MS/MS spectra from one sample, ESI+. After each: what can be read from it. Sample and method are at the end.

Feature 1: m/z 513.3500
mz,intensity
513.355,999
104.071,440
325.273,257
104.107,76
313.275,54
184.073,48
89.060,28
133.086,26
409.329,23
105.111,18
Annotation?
Small ions: 104.107 C5H14NO+, 104.071 C4H10NO2+, 89.060 C4H9O2+. Elutes at 15.2 min.

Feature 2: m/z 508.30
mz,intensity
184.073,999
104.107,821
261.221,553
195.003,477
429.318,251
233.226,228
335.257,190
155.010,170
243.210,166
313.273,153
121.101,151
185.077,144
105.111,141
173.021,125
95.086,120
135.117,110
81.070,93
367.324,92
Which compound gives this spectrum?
Small ions: 135.117 C10H15+, 121.101 C9H13+, 104.107 C5H14NO+, 95.086 C7H11+, 81.070 C6H9+. Elutes at 15.2 min.

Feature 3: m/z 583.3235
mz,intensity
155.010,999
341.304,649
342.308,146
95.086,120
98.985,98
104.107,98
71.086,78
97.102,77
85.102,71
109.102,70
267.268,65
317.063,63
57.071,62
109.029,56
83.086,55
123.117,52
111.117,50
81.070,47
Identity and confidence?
Small ions: 123.117 C9H15+, 111.117 C8H15+, 109.102 C8H13+, 109.029 C6H5O2+, 104.107 C5H14NO+, 97.102 C7H13+, 95.086 C7H11+, 85.102 C6H13+, 83.086 C6H11+, 71.086 C5H11+, 57.071 C4H9+. Elutes at 15.1 min.

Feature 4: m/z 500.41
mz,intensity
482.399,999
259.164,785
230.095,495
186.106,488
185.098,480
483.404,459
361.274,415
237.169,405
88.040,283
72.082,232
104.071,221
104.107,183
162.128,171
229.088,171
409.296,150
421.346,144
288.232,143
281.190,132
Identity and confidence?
Small ions: 162.128 C11H16N+, 104.107 C5H14NO+, 104.071 C4H10NO2+, 88.040 C3H6NO2+, 72.082 C4H10N+. Elutes at 15.1 min.

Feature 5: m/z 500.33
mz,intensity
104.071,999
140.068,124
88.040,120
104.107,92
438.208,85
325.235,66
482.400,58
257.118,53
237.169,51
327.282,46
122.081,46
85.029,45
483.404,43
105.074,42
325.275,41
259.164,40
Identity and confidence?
Small ions: 104.107 C5H14NO+, 104.071 C4H10NO2+, 88.040 C3H6NO2+. Elutes at 15.2 min.

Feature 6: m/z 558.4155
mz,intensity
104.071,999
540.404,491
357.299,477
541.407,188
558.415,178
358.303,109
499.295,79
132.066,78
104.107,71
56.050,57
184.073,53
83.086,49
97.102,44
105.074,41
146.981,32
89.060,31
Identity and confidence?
Small ions: 132.066 C5H10NO3+, 104.107 C5H14NO+, 104.071 C4H10NO2+. Elutes at 15.1 min.

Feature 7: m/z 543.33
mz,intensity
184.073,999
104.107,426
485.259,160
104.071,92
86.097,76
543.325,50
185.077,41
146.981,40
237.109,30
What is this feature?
Small ions: 104.107 C5H14NO+, 104.071 C4H10NO2+, 86.097 C5H12N+. Elutes at 15.1 min.

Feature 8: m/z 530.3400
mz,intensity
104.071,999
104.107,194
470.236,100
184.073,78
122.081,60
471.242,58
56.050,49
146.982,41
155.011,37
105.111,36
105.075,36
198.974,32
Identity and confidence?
Small ions: 122.081 C4H12NO3+, 104.107 C5H14NO+, 104.071 C4H10NO2+. Elutes at 15.0 min.

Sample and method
Organism: Theonella swinhoei
Acquired on: Q Exactive
Preparation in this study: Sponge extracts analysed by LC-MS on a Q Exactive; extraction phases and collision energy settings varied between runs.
Project: Theonella swinhoei (white chemotype)
MassIVE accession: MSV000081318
